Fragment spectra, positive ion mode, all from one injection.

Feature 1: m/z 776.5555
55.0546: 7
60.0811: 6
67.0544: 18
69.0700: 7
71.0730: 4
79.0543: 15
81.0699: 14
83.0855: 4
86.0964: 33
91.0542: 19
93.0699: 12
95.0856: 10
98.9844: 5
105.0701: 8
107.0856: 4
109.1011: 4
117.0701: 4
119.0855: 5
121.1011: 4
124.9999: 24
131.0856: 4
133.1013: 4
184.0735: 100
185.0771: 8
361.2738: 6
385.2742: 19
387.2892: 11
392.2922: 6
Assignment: Ion formula probably C45H79NO7P+. Likely class: Glycerophospholipids. It comes off at 4.6 min.
Peaks:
- 392.2922 C20H43NO4P+
- 387.2892 C25H39O3+
- 385.2742 C25H37O3+
- 361.2738 C23H37O3+
- 184.0735 C5H15NO4P+
- 131.0856 C10H11+
- 124.9999 C2H6O4P+
- 119.0855 C9H11+
- 117.0701 C9H9+
- 105.0701 C8H9+
- 98.9844 H4O4P+
- 95.0856 C7H11+
- 93.0699 C7H9+
- 91.0542 C7H7+
- 86.0964 C5H12N+
- 83.0855 C6H11+
- 81.0699 C6H9+
- 79.0543 C6H7+
- 69.0700 C5H9+
- 67.0544 C5H7+
- 60.0811 C3H10N+
- 55.0546 C4H7+

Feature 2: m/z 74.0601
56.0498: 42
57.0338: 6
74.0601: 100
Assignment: [M+H]+ of C3H7NO; best candidate, uncertain: Aminoacetone, CC(=O)CN. It comes off at 4.8 min.
Peaks:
- 74.0601 C3H8NO+ precursor
- 57.0338 C3H5O+
- 56.0498 C3H6N+
Structure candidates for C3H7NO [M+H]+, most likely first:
- Aminoacetone, CC(=O)CN, p=0.52
- other, p=0.48

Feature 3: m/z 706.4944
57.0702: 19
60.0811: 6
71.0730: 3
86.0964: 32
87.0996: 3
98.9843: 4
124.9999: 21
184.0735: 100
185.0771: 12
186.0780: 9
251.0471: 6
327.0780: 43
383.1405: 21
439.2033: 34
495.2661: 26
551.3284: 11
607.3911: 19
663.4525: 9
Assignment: Low-mass fragments fit 86.0964 C5H12N+, 60.0811 C3H10N+, 57.0702 C4H9+. It comes off at 4.8 min.

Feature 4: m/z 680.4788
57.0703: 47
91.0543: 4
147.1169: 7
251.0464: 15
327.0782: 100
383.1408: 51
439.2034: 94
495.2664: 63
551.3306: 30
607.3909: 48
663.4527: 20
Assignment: [M+NH4]+ of C42H63O4P, probably Tris(2,4-di-tert-butylphenyl)phosphate, CC(C)(C)c1ccc(OP(=O)(Oc2ccc(C(C)(C)C)cc2C(C)(C)C)Oc2ccc(C(C)(C)C)cc2C(C)(C)C)c(C(C)(C)C)c1. Likely class: Organic phosphoric acids and derivatives. It comes off at 4.8 min.
Peaks:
- 663.4527 C42H64O4P+
- 607.3909 C38H56O4P+
- 551.3306 C34H48O4P+
- 495.2664 C30H40O4P+
- 439.2034 C26H32O4P+
- 383.1408 C22H24O4P+
- 327.0782 C18H16O4P+
- 251.0464 C12H12O4P+
- 147.1169 C11H15+
- 57.0703 C4H9+ from *C(C)(C)C
Structure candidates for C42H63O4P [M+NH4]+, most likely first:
- Tris(2,4-di-tert-butylphenyl)phosphate, CC(C)(C)c1ccc(OP(=O)(Oc2ccc(C(C)(C)C)cc2C(C)(C)C)Oc2ccc(C(C)(C)C)cc2C(C)(C)C)c(C(C)(C)C)c1, p=0.71
- other, p=0.29

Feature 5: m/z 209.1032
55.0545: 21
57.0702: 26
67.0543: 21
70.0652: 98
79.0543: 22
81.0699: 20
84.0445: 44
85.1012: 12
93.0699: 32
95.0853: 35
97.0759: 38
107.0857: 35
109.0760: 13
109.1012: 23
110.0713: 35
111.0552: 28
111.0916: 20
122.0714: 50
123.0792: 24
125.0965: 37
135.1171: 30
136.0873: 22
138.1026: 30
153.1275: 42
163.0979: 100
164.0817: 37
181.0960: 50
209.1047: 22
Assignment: Ion formula probably C9H13N4O2+. It comes off at 4.9 min.
Peaks:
- 209.1047 C9H13N4O2+ precursor
- 164.0817 C8H10N3O+
- 163.0979 C8H11N4+
- 138.1026 C7H12N3+
- 136.0873 C7H10N3+
- 123.0792 C6H9N3+•
- 122.0714 C6H8N3+
- 111.0916 C6H11N2+
- 111.0552 C5H7N2O+
- 110.0713 C5H8N3+
- 109.0760 C6H9N2+
- 97.0759 C5H9N2+
- 95.0853 C7H11+
- 93.0699 C7H9+
- 85.1012 C6H13+
- 84.0445 C4H6NO+
- 81.0699 C6H9+
- 79.0543 C6H7+
- 70.0652 C4H8N+
- 67.0543 C5H7+
- 57.0702 C4H9+
- 55.0545 C4H7+

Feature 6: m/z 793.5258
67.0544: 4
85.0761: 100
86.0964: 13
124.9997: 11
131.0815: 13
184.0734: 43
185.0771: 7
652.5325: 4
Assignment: Low-mass fragments fit 131.0815 C5H11N2O2+, 86.0964 C5H12N+, 85.0761 C4H9N2+. It comes off at 4.9 min.

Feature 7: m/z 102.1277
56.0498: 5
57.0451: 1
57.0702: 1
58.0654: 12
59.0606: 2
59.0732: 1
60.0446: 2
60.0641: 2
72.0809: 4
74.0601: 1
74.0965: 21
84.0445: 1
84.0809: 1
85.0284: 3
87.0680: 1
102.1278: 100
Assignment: [M+H]+ of C6H15N; best candidate, uncertain: Triethylamine, CCN(CC)CC. Likely class: Organonitrogen compounds. It comes off at 4.9 min.
Peaks:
- 102.1278 C6H16N+ precursor
- 74.0965 C4H12N+
- 72.0809 C4H10N+
- 58.0654 C3H8N+
- 57.0702 C4H9+
Structure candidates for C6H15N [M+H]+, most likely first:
- Triethylamine, CCN(CC)CC, p=0.58
- N,N-dimethylbutylamine, CCCCN(C)C, p=0.04
- hexylamine, CCCCCCN, p=0.03
- other, p=0.35

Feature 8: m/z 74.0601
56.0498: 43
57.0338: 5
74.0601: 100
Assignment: Likely formula C3H7NO ([M+H]+, ion C3H8NO+). It comes off at 4.9 min.
Peaks:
- 74.0601 C3H8NO+ precursor
- 57.0338 C3H5O+
- 56.0498 C3H6N+
Structure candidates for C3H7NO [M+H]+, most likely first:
- Aminoacetone, CC(=O)CN, p=0.42
- Acetone oxime, CC(C)=NO, p=0.06
- N-Methylacetamide, CNC(C)=O, p=0.03
- 3-Aminopropanal, NCCC=O, p=0.03
- other, p=0.46

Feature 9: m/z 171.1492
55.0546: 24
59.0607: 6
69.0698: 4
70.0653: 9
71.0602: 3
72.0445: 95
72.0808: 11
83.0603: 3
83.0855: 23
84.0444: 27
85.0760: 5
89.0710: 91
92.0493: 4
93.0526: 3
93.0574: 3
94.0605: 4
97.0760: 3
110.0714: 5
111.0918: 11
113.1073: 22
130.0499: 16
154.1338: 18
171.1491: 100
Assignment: [M+H]+ of C9H18N2O; best candidate, uncertain: 3-Cyclohexyl-1,1-dimethylurea, CN(C)C(=O)NC1CCCCC1. It comes off at 4.9 min.
Peaks:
- 171.1491 C9H19N2O+ precursor
- 113.1073 C6H13N2+
- 111.0918 C6H11N2+
- 92.0493 C6H6N+
- 89.0710 C3H9N2O+
- 85.0760 C4H9N2+
- 84.0444 C4H6NO+
- 83.0855 C6H11+
- 72.0808 C4H10N+
- 72.0445 C3H6NO+
- 70.0653 C4H8N+
- 59.0607 C2H7N2+
- 55.0546 C4H7+
Structure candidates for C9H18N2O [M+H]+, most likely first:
- 3-Cyclohexyl-1,1-dimethylurea, CN(C)C(=O)NC1CCCCC1, p=0.55
- other, p=0.45

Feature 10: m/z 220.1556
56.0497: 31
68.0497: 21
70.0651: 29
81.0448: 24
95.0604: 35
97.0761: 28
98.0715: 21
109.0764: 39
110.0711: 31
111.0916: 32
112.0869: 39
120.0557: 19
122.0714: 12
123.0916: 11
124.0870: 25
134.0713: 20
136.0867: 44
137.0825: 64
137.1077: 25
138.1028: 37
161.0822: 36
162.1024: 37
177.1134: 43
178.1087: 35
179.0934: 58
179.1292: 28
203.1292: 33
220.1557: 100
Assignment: Ion formula probably C11H18N5+. It comes off at 4.9 min.
Peaks:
- 220.1557 C11H18N5+ precursor
- 203.1292 C11H15N4+
- 179.1292 C9H15N4+
- 178.1087 C8H12N5+
- 162.1024 C9H12N3+
- 161.0822 C8H9N4+
- 138.1028 C7H12N3+
- 137.1077 C8H13N2+
- 137.0825 C6H9N4+
- 136.0867 C7H10N3+
- 134.0713 C7H8N3+
- 124.0870 C6H10N3+
- 123.0916 C7H11N2+
- 122.0714 C6H8N3+
- 120.0557 C6H6N3+
- 112.0869 C5H10N3+
- 111.0916 C6H11N2+
- 110.0711 C5H8N3+
- 109.0764 C6H9N2+
- 98.0715 C4H8N3+
- 97.0761 C5H9N2+
- 95.0604 C5H7N2+
- 81.0448 C4H5N2+
- 70.0651 C4H8N+
- 68.0497 C4H6N+
- 56.0497 C3H6N+

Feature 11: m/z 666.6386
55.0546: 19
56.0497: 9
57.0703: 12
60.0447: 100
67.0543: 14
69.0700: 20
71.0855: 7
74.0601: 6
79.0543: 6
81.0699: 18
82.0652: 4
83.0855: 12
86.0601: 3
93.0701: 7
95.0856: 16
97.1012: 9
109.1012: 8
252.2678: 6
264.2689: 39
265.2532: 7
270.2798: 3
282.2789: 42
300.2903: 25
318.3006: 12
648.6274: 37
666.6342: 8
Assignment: A weak lead: Cer 42:1;O3, C42H83NO4, [M+H]+. It comes off at 5.0 min.
Peaks:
- 666.6342 C42H84NO4+ precursor
- 648.6274 C42H82NO3+
- 318.3006 C18H40NO3+
- 300.2903 C18H38NO2+
- 282.2789 C18H36NO+
- 265.2532 C18H33O+
- 264.2689 C18H34N+
- 252.2678 C17H34N+
- 109.1012 C8H13+
- 97.1012 C7H13+
- 95.0856 C7H11+
- 93.0701 C7H9+
- 83.0855 C6H11+
- 81.0699 C6H9+
- 79.0543 C6H7+
- 74.0601 C3H8NO+
- 71.0855 C5H11+
- 69.0700 C5H9+
- 67.0543 C5H7+
- 60.0447 C2H6NO+
- 57.0703 C4H9+
- 56.0497 C3H6N+
- 55.0546 C4H7+

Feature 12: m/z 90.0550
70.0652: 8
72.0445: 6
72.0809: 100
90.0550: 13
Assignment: Composition C3H8NO2+; not identified further. Some main peaks are unassigned, so the spectrum may be mixed. It comes off at 5.0 min.

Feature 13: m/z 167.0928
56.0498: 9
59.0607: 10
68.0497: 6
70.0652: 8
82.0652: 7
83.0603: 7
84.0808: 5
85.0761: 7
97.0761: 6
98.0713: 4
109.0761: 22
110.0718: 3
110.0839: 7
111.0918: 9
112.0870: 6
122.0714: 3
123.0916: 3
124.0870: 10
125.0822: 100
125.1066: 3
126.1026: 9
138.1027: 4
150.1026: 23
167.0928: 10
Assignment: Likely formula C7H10N4O ([M+H]+, ion C7H11N4O+). Likely class: Organonitrogen compounds. It comes off at 5.1 min.
Peaks:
- 167.0928 C7H11N4O+ precursor
- 125.0822 C5H9N4+
- 124.0870 C6H10N3+
- 112.0870 C5H10N3+
- 111.0918 C6H11N2+
- 109.0761 C6H9N2+
- 98.0713 C4H8N3+
- 97.0761 C5H9N2+
- 85.0761 C4H9N2+
- 84.0808 C5H10N+
- 83.0603 C4H7N2+
- 82.0652 C5H8N+
- 70.0652 C4H8N+
- 68.0497 C4H6N+
- 59.0607 C2H7N2+
- 56.0498 C3H6N+
Structure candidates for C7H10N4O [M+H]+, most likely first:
- CC(=O)Nc1nc(C)nc(C)n1 (in silico), p=0.09
- CC(=O)Nc1nnc(C)c(C)n1 (in silico), p=0.05
- N-(4-amino-2-methylpyrimidin-5-yl)acetamide, CC(=O)Nc1cnc(C)nc1N, p=0.04
- other, p=0.82

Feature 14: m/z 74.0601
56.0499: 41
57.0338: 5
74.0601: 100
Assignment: [M+H]+ of C3H7NO; best candidate, uncertain: Aminoacetone, CC(=O)CN. It comes off at 5.1 min.
Peaks:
- 74.0601 C3H8NO+ precursor
- 57.0338 C3H5O+
- 56.0499 C3H6N+
Structure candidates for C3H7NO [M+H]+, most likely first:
- Aminoacetone, CC(=O)CN, p=0.52
- other, p=0.48

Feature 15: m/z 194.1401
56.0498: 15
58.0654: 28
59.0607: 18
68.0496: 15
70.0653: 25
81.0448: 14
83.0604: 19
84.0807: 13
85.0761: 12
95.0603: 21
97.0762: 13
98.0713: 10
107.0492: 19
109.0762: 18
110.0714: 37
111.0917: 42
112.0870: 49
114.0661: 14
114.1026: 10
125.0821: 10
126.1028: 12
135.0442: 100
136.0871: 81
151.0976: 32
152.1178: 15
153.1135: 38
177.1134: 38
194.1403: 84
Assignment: Ion formula probably C9H16N5+. It comes off at 5.2 min.
Peaks:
- 194.1403 C9H16N5+ precursor
- 153.1135 C7H13N4+
- 152.1178 C8H14N3+
- 151.0976 C7H11N4+
- 136.0871 C7H10N3+
- 126.1028 C6H12N3+
- 125.0821 C5H9N4+
- 114.1026 C5H12N3+
- 112.0870 C5H10N3+
- 111.0917 C6H11N2+
- 110.0714 C5H8N3+
- 109.0762 C6H9N2+
- 98.0713 C4H8N3+
- 97.0762 C5H9N2+
- 95.0603 C5H7N2+
- 85.0761 C4H9N2+
- 84.0807 C5H10N+
- 83.0604 C4H7N2+
- 81.0448 C4H5N2+
- 70.0653 C4H8N+
- 68.0496 C4H6N+
- 59.0607 C2H7N2+
- 58.0654 C3H8N+
- 56.0498 C3H6N+

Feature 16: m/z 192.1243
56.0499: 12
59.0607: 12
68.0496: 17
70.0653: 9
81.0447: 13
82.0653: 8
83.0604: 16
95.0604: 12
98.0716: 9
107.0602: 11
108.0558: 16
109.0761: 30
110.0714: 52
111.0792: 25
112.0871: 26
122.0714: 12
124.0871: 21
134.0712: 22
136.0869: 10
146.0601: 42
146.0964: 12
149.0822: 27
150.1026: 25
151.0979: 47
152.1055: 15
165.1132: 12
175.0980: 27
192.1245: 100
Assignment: Ion formula probably C9H14N5+. It comes off at 5.2 min.
Peaks:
- 192.1245 C9H14N5+ precursor
- 175.0980 C9H11N4+
- 165.1132 C8H13N4+
- 152.1055 C7H12N4+•
- 151.0979 C7H11N4+
- 150.1026 C8H12N3+
- 149.0822 C7H9N4+
- 136.0869 C7H10N3+
- 134.0712 C7H8N3+
- 124.0871 C6H10N3+
- 122.0714 C6H8N3+
- 112.0871 C5H10N3+
- 110.0714 C5H8N3+
- 109.0761 C6H9N2+
- 108.0558 C5H6N3+
- 107.0602 C6H7N2+
- 98.0716 C4H8N3+
- 95.0604 C5H7N2+
- 83.0604 C4H7N2+
- 82.0653 C5H8N+
- 81.0447 C4H5N2+
- 70.0653 C4H8N+
- 68.0496 C4H6N+
- 59.0607 C2H7N2+
- 56.0499 C3H6N+

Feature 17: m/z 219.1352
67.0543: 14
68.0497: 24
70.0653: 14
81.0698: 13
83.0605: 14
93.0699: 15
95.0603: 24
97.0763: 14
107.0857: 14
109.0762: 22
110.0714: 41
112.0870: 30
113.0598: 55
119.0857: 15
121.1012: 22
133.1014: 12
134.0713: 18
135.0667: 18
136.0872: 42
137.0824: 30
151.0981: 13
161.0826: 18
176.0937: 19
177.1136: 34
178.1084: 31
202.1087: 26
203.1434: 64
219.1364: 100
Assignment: Ion formula probably C10H15N6+. It comes off at 5.2 min.
Peaks:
- 219.1364 C10H15N6+ precursor
- 202.1087 C10H12N5+
- 178.1084 C8H12N5+
- 176.0937 C8H10N5+
- 161.0826 C8H9N4+
- 151.0981 C7H11N4+
- 137.0824 C6H9N4+
- 136.0872 C7H10N3+
- 135.0667 C6H7N4+
- 134.0713 C7H8N3+
- 112.0870 C5H10N3+
- 110.0714 C5H8N3+
- 109.0762 C6H9N2+
- 97.0763 C5H9N2+
- 95.0603 C5H7N2+
- 83.0605 C4H7N2+
- 81.0698 C6H9+
- 70.0653 C4H8N+
- 68.0497 C4H6N+
- 67.0543 C5H7+

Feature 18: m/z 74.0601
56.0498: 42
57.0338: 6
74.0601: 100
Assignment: [M+H]+ of C3H7NO; best candidate, uncertain: Aminoacetone, CC(=O)CN. It comes off at 5.3 min.
Peaks:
- 74.0601 C3H8NO+ precursor
- 57.0338 C3H5O+
- 56.0498 C3H6N+
Structure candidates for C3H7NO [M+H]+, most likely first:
- Aminoacetone, CC(=O)CN, p=0.52
- other, p=0.48

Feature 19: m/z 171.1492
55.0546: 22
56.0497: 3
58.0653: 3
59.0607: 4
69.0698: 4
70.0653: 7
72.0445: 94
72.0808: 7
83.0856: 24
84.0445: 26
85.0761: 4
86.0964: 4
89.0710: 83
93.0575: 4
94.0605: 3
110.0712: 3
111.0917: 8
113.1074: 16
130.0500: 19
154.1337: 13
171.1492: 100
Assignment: Likely formula C9H18N2O ([M+H]+, ion C9H19N2O+). It comes off at 5.3 min.
Peaks:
- 171.1492 C9H19N2O+ precursor
- 113.1074 C6H13N2+
- 111.0917 C6H11N2+
- 89.0710 C3H9N2O+
- 86.0964 C5H12N+
- 85.0761 C4H9N2+
- 84.0445 C4H6NO+
- 83.0856 C6H11+
- 72.0808 C4H10N+
- 72.0445 C3H6NO+
- 70.0653 C4H8N+
- 59.0607 C2H7N2+
- 55.0546 C4H7+
Structure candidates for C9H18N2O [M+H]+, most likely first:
- 3-Cyclohexyl-1,1-dimethylurea, CN(C)C(=O)NC1CCCCC1, p=0.43
- other, p=0.57

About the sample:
Organism or sample type: Mus musculus
Acquired on: Q Exactive
Health: healthy
Time: 89 days post infection
Setting: 2.5 cm from anus
Treatment: uninfected control
Material: large intestine tissue
Method: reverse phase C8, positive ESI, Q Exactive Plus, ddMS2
Title: Mice GIMap Large-Intestine Positive
